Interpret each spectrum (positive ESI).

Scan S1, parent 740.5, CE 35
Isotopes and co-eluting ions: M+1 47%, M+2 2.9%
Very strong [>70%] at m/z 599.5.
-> Tentatively the lipid PE 34:1 (C39H76NO8P, [M+Na]+). Another ion of the same compound would help confirm this. (p = 0.66). Observed at 4491 s.

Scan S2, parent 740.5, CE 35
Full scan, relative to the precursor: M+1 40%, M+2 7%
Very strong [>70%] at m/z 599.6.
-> Tentative composition C39H76NNaO8P+. Another ion of the same compound would help confirm this. Observed at 4244 s.

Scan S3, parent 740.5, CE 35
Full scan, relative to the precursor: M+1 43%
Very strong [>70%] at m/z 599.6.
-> Tentative composition C39H76NNaO8P+. Another ion of the same compound would help confirm this. Observed at 4518 s.

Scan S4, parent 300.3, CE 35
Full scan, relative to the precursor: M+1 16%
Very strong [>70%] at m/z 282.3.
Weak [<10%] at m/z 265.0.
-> Tentative composition C18H38NO2+. A better scan would help confirm this. Observed at 4212 s.

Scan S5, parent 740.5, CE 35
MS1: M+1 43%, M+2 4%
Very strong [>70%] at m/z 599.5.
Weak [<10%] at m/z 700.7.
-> Tentative composition C41H75NO8P+. A better scan would help confirm this. Observed at 4471 s.

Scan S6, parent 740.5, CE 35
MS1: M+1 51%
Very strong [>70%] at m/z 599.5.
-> Tentative composition C39H76NNaO8P+. Another ion of the same compound would help confirm this. Observed at 4372 s.

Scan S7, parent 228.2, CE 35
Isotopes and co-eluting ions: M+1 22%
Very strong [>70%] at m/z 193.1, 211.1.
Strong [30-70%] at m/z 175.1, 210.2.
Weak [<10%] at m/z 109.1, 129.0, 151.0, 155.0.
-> Tentative composition C13H26NO2+. A better scan would help confirm this. Observed at 4221 s.

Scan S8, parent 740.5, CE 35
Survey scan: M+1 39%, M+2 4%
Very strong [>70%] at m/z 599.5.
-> Tentatively the lipid PE 34:1 (C39H76NO8P, [M+Na]+). Another ion of the same compound would help confirm this. (p = 0.69). Observed at 4139 s.

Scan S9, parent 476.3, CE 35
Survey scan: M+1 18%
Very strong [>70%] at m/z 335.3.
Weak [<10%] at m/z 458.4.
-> Tentative composition C23H43NO7P+. A better scan would help confirm this. Observed at 4456 s.

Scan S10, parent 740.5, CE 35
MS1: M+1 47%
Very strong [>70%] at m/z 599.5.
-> Tentatively the lipid PE 34:1 (C39H76NO8P, [M+Na]+). Another ion of the same compound would help confirm this. (p = 0.67). Observed at 4493 s.

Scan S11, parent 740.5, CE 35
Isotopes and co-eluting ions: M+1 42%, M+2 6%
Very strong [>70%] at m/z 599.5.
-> Tentatively the lipid PE 34:1 (C39H76NO8P, [M+Na]+). Another ion of the same compound would help confirm this. (p = 0.66). Observed at 4268 s.

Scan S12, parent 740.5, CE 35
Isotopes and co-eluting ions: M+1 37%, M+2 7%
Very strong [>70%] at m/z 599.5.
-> Tentatively the lipid PE 34:1 (C39H76NO8P, [M+Na]+). Another ion of the same compound would help confirm this. (p = 0.67). Observed at 4495 s.

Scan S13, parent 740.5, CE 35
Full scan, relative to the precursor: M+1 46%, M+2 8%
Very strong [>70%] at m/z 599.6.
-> Tentative composition C39H76NNaO8P+. Another ion of the same compound would help confirm this. Observed at 4246 s.

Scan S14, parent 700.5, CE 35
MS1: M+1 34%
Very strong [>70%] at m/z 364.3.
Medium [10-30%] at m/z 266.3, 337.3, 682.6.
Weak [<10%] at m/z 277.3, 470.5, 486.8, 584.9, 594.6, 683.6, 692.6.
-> Tentative composition C39H75NO7P+. Another ion of the same compound would help confirm this. Observed at 4037 s.

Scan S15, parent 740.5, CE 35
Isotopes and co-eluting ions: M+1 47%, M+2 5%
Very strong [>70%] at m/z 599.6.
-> Tentative composition C39H76NNaO8P+. Another ion of the same compound would help confirm this. Observed at 4348 s.

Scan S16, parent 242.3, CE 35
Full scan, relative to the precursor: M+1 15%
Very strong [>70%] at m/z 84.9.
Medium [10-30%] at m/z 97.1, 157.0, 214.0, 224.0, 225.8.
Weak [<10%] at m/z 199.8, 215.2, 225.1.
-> Tentative composition C16H36N+. Observed at 4354 s.

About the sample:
Listed for the study as a whole: food metagenome, blank sample
MS platform: LTQ-FT (Thermo Fisher Scientific)
Sample: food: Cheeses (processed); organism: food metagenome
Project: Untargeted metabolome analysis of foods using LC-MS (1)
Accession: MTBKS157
